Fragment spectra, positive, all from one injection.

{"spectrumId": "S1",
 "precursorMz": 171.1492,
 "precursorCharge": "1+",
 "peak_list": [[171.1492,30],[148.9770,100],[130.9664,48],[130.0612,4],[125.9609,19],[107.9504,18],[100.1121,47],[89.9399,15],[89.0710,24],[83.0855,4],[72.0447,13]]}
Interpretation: Best ion formula, uncertain: C9H19N2O+. Much of the strong signal is not assigned to this ion. RT 0.1 min.

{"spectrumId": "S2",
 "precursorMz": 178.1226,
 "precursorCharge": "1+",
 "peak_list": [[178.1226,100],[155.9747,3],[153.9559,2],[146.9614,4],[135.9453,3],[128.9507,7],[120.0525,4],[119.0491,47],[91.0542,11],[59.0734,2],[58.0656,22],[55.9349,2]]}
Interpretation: Losses from the precursor: C3H9N to 119.0491. Fragments: 119.0491 C8H7O+, 91.0542 C7H7+, 58.0656 C3H8N+. [M]+ of C11H16NO; a weak lead is trimethyl(phenacyl)azanium, C[N+](C)(C)CC(=O)c1ccccc1 or something close to it. (p = 0.51). RT 0.1 min.
Structure candidates for C11H16NO [M]+, most likely first: 0.44 trimethyl(phenacyl)azanium, C[N+](C)(C)CC(=O)c1ccccc1; 0.56 not listed

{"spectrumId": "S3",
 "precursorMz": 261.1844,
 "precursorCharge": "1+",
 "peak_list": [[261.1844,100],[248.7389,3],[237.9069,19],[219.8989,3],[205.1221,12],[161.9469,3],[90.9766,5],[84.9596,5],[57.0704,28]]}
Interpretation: Losses from the precursor: C4H8 to 205.1221. Best ion formula, uncertain: C17H25O2+. This scan alone may not settle the call. (p = 0.69). RT 0.2 min.

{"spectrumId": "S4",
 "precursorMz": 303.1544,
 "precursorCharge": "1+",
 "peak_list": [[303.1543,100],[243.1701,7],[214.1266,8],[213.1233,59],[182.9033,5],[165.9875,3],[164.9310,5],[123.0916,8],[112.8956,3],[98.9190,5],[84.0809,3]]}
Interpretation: Losses from the precursor: C6H12O6 to 123.0916. Tentative formulas, best first: C13H23N2O6+ 0.68. The first would be C13H22N2O6 as [M+H]+. If C13H23N2O6+: main product ions: 213.1233 C10H17N2O3+, 123.0916 C7H11N2+, 84.0809 C5H10N+. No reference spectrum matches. RT 0.3 min.

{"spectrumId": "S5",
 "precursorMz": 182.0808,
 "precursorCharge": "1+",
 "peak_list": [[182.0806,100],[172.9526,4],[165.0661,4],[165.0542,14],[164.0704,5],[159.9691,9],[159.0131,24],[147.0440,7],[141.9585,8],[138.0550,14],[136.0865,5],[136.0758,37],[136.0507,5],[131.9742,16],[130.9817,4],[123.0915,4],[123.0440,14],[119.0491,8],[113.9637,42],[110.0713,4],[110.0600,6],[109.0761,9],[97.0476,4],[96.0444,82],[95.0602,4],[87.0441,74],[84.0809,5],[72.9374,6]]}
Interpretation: Losses from the precursor: NH3 to 165.0542, CH2O2 to 136.0758. Fragment formulas: 136.0758 C8H10NO+, 96.0444 C5H6NO+, 87.0441 C4H7O2+. [M+H]+ of C9H11NO3; best candidate, uncertain: Tyrosine, NC(Cc1ccc(O)cc1)C(=O)O. (p = 0.65). RT 0.3 min.
Structure candidates for C9H11NO3 [M+H]+, most likely first: 0.65 Tyrosine, NC(Cc1ccc(O)cc1)C(=O)O; 0.35 not listed

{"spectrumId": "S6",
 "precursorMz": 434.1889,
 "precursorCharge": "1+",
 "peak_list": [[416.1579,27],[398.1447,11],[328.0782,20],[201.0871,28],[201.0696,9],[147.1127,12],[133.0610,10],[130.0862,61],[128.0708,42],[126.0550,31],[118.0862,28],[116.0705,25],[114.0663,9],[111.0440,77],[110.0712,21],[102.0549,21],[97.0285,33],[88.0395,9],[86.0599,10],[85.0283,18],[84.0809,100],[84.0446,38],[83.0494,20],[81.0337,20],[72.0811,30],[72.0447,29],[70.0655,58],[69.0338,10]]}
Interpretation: Likely formula C17H31N5O4S2 ([M+H]+, ion C17H32N5O4S2+). This scan alone may not settle the call. (p = 0.76). RT 0.3 min.

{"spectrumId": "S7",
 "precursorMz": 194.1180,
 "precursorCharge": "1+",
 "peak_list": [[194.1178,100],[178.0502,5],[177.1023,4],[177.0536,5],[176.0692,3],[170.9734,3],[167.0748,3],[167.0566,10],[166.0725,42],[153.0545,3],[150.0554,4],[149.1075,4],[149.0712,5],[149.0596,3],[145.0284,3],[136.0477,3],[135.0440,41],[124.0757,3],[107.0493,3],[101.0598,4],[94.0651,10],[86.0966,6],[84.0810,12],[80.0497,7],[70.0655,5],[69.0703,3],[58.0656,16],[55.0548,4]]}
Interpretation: Losses from the precursor: C3H9N to 135.0440. Assigned ions: 135.0440 C8H7O2+, 84.0810 C5H10N+, 58.0656 C3H8N+. Best ion formula, uncertain: C11H16NO2+. (p = 0.69). RT 0.5 min.

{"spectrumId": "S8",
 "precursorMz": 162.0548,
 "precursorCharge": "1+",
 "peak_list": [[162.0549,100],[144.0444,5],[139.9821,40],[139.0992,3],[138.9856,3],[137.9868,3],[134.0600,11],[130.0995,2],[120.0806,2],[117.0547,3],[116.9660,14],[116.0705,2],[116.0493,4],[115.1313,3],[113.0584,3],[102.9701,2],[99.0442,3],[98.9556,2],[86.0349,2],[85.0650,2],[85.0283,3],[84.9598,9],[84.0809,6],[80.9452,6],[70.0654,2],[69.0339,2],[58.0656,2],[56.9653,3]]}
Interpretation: Losses from the precursor: H2O to 144.0444, CO to 134.0600, CH2O2 to 116.0493. Peaks explained: 144.0444 C9H6NO+, 134.0600 C8H8NO+, 116.0493 C8H6N+, 85.0283 C4H5O2+. Likely formula C9H7NO2 ([M+H]+, ion C9H8NO2+). RT 0.5 min.

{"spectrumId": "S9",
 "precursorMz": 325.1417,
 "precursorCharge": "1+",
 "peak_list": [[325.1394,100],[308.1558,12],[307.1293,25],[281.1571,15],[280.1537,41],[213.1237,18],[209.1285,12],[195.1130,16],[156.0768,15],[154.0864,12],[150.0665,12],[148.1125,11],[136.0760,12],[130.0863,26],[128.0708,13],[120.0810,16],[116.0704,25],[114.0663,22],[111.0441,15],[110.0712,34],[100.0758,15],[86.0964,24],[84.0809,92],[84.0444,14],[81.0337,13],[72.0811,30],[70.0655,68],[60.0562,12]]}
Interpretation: Small ions: 120.0810 C8H10N+, 116.0704 C5H10NO2+, 86.0964 C5H12N+, 84.0809 C5H10N+, 84.0444 C4H6NO+, 81.0337 C5H5O+, 72.0811 C4H10N+, 70.0655 C4H8N+. No formula scored well. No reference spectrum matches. RT 0.6 min.

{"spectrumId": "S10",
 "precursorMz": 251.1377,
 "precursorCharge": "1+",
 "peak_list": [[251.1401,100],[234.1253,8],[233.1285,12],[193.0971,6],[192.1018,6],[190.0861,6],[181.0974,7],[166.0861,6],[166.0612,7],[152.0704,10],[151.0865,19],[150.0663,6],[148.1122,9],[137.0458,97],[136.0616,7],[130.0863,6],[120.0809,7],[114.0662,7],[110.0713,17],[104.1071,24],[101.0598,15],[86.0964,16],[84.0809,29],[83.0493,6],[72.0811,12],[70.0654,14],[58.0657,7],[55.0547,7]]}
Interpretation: Losses from the precursor: H2O to 233.1285. Small ions: 148.1122 C10H14N+, 104.1071 C5H14NO+, 86.0964 C5H12N+, 84.0809 C5H10N+, 72.0811 C4H10N+, 70.0654 C4H8N+, 58.0657 C3H8N+, 55.0547 C4H7+. No formula scored well. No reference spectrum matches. RT 0.6 min.

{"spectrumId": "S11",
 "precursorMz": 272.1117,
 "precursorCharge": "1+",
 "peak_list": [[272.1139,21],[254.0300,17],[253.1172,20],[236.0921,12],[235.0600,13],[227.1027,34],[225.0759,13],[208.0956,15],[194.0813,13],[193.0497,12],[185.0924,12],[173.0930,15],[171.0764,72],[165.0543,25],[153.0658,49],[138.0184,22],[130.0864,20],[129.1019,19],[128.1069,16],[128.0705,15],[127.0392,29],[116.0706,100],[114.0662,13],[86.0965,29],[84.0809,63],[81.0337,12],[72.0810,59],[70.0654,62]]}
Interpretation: Losses from the precursor: 2 H2O to 236.0921, CH2O2 + H2O to 208.0956. Small ions: 127.0392 C6H7O3+, 116.0706 C5H10NO2+, 86.0965 C5H12N+, 84.0809 C5H10N+, 81.0337 C5H5O+, 72.0810 C4H10N+, 70.0654 C4H8N+. No formula scored well. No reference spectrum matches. RT 0.6 min.

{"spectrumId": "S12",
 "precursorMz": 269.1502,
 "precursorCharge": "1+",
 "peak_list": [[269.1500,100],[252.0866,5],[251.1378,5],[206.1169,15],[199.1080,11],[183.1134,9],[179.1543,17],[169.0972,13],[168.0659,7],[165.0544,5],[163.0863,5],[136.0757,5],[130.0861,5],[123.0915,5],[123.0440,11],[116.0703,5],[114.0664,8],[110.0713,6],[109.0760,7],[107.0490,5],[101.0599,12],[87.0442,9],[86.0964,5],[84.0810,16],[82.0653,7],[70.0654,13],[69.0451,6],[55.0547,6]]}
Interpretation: Losses from the precursor: C6H10O4 to 123.0915. Best ion formula, uncertain: C13H21N2O4+. This scan alone may not settle the call. (p = 0.59). RT 0.6 min.

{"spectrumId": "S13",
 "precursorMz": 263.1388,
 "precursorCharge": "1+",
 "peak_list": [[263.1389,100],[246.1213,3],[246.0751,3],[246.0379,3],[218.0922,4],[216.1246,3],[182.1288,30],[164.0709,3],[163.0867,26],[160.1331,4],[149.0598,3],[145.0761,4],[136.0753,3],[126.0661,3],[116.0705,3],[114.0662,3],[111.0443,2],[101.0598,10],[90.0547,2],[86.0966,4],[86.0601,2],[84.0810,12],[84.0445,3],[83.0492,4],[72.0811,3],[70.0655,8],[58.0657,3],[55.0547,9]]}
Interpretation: Likely formula C14H18N2O3 ([M+H]+, ion C14H19N2O3+). This scan alone may not settle the call. (p = 0.73). RT 0.6 min.

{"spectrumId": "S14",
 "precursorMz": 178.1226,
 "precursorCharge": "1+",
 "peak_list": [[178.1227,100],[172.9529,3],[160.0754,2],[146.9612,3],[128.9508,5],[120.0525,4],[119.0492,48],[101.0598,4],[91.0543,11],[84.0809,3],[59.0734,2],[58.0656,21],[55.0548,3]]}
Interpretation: Losses from the precursor: C3H9N to 119.0492. Assigned ions: 119.0492 C8H7O+, 91.0543 C7H7+, 84.0809 C5H10N+, 58.0656 C3H8N+, 55.0548 C4H7+. [M]+ of C11H16NO; a weak lead is trimethyl(phenacyl)azanium, C[N+](C)(C)CC(=O)c1ccccc1 or something close to it. (p = 0.51). RT 0.7 min.
Structure candidates for C11H16NO [M]+, most likely first: 0.43 trimethyl(phenacyl)azanium, C[N+](C)(C)CC(=O)c1ccccc1; 0.57 not listed

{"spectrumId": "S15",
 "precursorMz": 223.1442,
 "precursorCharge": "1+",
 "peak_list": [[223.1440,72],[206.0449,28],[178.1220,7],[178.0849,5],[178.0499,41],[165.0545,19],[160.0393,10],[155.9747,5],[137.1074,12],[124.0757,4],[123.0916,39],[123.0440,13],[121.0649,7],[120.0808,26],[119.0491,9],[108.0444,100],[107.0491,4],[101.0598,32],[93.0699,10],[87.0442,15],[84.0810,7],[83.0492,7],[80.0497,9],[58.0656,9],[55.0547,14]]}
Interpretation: Fragments: 123.0916 C7H11N2+, 108.0444 C6H6NO+. Best ion formula, uncertain: C12H19N2O2+. (p = 0.74). RT 0.7 min.

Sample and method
Organism: Mus musculus
Instrument: Q Exactive
Study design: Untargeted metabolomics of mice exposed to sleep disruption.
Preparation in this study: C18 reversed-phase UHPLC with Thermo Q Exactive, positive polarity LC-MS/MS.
Treatment: sleep disruption (group not specified)
Method: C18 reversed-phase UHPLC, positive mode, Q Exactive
Strain: C57BL/6N
Dataset: ONR MouseStudy
Accession: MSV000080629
